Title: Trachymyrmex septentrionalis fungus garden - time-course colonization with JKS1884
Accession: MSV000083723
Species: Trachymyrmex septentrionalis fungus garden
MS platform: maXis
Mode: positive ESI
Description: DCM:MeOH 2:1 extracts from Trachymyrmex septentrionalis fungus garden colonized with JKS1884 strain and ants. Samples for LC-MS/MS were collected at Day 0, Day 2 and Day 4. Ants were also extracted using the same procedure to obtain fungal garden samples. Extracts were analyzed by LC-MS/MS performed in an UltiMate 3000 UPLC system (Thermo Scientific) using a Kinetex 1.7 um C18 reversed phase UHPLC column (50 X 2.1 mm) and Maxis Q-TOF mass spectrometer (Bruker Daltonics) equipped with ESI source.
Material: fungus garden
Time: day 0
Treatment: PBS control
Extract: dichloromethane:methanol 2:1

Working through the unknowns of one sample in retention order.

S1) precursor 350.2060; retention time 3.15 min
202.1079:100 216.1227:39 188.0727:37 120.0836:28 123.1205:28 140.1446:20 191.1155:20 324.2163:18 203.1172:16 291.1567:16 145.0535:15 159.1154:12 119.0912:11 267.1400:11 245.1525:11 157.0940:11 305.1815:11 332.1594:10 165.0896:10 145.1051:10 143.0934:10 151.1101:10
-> Tentative composition C18H28N3O4+. A better scan would help confirm this. Estimated probability 0.74.
Peak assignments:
- m/z 245.1525 C11H21N2O4+ (C7H7N lost)
- m/z 202.1079 C9H16NO4+ (C9H12N2 lost)
- m/z 188.0727 C11H10NO2+ (C7H18N2O2 lost)
- m/z 165.0896 C8H11N3O+•
- m/z 145.0535 C9H7NO+•
- m/z 140.1446 C9H18N+
Ranked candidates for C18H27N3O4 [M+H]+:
- Ala-Phe-Leu, CC(C)CC(NC(=O)C(Cc1ccccc1)NC(=O)C(C)N)C(=O)O: 9%
- Ala-Phe-Ile, CCC(C)C(NC(=O)C(Cc1ccccc1)NC(=O)C(C)N)C(=O)O: 5%
- not listed: 86%

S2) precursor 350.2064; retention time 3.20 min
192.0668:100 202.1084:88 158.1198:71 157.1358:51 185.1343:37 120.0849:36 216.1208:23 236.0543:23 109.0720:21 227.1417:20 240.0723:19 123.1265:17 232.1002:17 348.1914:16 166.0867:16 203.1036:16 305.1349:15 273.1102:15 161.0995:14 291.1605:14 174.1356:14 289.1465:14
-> Tentative composition C18H28N3O4+.

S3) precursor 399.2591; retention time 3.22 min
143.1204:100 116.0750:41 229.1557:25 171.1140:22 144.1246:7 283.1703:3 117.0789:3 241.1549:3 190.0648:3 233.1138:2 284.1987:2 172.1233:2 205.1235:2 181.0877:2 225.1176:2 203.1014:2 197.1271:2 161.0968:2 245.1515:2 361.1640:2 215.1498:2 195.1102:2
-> Ion C19H35N4O5+, likely [M+H]+ of C19H34N4O5; structure open. Much of the strong signal is not assigned to this ion.

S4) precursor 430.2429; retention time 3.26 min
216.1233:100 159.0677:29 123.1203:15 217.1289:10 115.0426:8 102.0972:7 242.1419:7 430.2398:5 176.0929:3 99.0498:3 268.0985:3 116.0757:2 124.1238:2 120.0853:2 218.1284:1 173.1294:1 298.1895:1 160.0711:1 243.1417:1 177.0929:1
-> [M+H]+ of C21H35NO8; best candidate, uncertain: COC(=O)CCC(=O)OCCN1C(C)(C)CC(OC(=O)CCC(=O)OC)CC1(C)C. A better scan would help confirm this. Estimated probability 0.61.
Peak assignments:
- m/z 216.1233 C10H18NO4+
- m/z 159.0677 C10H9NO+•
Ranked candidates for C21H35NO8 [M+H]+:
- COC(=O)CCC(=O)OCCN1C(C)(C)CC(OC(=O)CCC(=O)OC)CC1(C)C: 61%
- not listed: 39%

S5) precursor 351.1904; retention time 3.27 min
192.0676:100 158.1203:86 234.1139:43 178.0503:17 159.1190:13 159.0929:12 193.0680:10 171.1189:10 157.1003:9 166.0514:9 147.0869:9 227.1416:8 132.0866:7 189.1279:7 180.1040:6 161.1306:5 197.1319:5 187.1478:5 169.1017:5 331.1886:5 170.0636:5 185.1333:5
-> Ion C18H27N2O5+, likely [M+H]+ of C18H26N2O5; structure open. A better scan would help confirm this. Estimated probability 0.73.
Peak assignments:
- m/z 234.1139 C13H16NO3+ (C5H11NO2 lost)
- m/z 227.1416 C11H19N2O3+ (C7H8O2 lost)
- m/z 192.0676 C10H10NO3+ (C8H17NO2 lost)
- m/z 189.1279 C13H17O+ (C5H10N2O4 lost)
- m/z 185.1333 C14H17+ (C4H10N2O5 lost)
- m/z 180.1040 C10H14NO2+ (C8H13NO3 lost)
- m/z 178.0503 C9H8NO3+ (C9H19NO2 lost)
- m/z 169.1017 C13H13+ (C5H14N2O5 lost)
- m/z 166.0514 C8H8NO3+ (C10H19NO2 lost)
- m/z 159.0929 C10H11N2+ (C8H16O5 lost)

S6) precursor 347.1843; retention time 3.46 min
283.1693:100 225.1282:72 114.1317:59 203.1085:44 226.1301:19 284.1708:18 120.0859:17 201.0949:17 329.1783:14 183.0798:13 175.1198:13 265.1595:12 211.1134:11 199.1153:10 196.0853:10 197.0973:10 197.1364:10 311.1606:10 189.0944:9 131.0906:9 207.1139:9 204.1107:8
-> Ion C20H27O5+, likely [M+H]+ of C20H26O5; structure open. A better scan would help confirm this. Estimated probability 0.70.
Peak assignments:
- m/z 329.1783 C20H25O4+ (H2O lost)
- m/z 283.1693 C19H23O2+ (CH2O2 + H2O lost)
- m/z 265.1595 C19H21O+ (CH6O4 lost)
- m/z 225.1282 C16H17O+ (C4H10O4 lost)
- m/z 211.1134 C15H15O+ (C5H12O4 lost)
- m/z 203.1085 C13H15O2+ (C7H12O3 lost)
- m/z 197.0973 C14H13O+ (C6H14O4 lost)

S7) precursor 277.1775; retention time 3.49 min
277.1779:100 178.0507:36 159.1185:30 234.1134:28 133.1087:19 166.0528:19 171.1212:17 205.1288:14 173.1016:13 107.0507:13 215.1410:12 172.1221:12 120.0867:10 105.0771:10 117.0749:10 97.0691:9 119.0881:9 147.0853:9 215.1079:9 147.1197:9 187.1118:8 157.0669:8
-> Tentative composition C15H26NaO3+. A better scan would help confirm this.

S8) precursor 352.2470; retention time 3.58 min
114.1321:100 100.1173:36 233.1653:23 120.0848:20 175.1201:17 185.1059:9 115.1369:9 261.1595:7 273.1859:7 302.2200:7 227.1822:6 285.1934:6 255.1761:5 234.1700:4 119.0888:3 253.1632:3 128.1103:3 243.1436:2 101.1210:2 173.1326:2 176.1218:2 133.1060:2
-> Tentative composition C20H34NO4+. A better scan would help confirm this. Much of the strong signal is not assigned to this ion.

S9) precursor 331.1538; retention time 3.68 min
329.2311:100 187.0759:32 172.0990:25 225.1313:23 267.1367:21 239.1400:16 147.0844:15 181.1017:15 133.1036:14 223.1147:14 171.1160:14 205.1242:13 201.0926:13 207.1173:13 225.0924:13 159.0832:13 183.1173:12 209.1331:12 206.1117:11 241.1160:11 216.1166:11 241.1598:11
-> Ion C19H23O5+, likely [M+H]+ of C19H22O5; structure open. Much of the strong signal is not assigned to this ion.

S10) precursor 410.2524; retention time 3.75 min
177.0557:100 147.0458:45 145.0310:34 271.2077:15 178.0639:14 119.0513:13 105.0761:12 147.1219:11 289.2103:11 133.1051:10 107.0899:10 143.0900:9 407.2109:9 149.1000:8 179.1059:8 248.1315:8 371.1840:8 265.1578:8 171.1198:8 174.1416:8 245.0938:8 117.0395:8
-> Tentative composition C22H36NO6+. Estimated probability 0.84.
Peak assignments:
- m/z 271.2077 C19H27O+ (C3H9NO5 lost)
- m/z 178.0639 C10H10O3+•
- m/z 177.0557 C10H9O3+
- m/z 147.0458 C9H7O2+

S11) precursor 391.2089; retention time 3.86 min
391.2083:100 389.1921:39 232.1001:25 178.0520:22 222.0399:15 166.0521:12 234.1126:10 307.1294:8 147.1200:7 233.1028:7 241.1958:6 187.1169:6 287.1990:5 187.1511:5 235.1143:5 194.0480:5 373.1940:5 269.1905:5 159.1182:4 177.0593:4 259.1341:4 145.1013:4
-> Tentative composition C20H32NaO6+. A better scan would help confirm this.

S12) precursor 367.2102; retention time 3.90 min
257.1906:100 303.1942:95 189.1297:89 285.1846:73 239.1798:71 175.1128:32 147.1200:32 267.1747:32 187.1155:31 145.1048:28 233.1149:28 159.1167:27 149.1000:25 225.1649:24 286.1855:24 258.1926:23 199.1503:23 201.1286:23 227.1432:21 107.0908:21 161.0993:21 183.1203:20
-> Ion C20H31O6+, likely [M+H]+ of C20H30O6; structure open. A better scan would help confirm this. Estimated probability 0.79.
Peak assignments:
- m/z 285.1846 C19H25O2+ (CH6O4 lost)
- m/z 267.1747 C19H23O+ (CH8O5 lost)
- m/z 257.1906 C18H25O+ (C2H6O5 lost)
- m/z 239.1798 C18H23+ (C2H8O6 lost)
- m/z 225.1649 C17H21+ (C3H10O6 lost)
- m/z 201.1286 C14H17O+ (C6H14O5 lost)
- m/z 199.1503 C15H19+ (C5H12O6 lost)
- m/z 189.1297 C13H17O+ (C7H14O5 lost)
- m/z 175.1128 C12H15O+ (C8H16O5 lost)
- m/z 159.1167 C12H15+

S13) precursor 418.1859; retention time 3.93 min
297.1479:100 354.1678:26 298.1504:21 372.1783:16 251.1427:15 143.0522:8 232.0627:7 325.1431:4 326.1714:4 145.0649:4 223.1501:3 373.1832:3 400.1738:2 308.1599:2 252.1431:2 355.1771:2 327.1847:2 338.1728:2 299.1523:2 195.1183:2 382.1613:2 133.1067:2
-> Tentative composition C22H28NO7+. A better scan would help confirm this.

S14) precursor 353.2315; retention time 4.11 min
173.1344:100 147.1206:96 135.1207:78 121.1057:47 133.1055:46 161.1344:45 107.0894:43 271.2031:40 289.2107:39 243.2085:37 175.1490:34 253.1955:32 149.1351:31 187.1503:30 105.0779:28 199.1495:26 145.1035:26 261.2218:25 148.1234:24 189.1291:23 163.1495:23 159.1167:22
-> The ion is C20H33O5+. A better scan would help confirm this. Much of the strong signal is not assigned to this ion.

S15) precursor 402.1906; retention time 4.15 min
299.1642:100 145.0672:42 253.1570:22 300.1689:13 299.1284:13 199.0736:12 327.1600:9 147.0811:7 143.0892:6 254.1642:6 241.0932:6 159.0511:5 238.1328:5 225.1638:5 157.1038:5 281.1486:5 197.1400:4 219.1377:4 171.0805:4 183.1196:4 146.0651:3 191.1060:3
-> Tentative composition C22H28NO6+. A better scan would help confirm this. Estimated probability 0.73.
Peak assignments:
- m/z 327.1600 C20H23O4+ (C2H5NO2 lost)
- m/z 299.1642 C19H23O3+ (C3H5NO3 lost)
- m/z 299.1284 C18H19O4+ (C4H9NO2 lost)
- m/z 225.1638 C17H21+ (C5H7NO6 lost)
- m/z 147.0811 C10H11O+
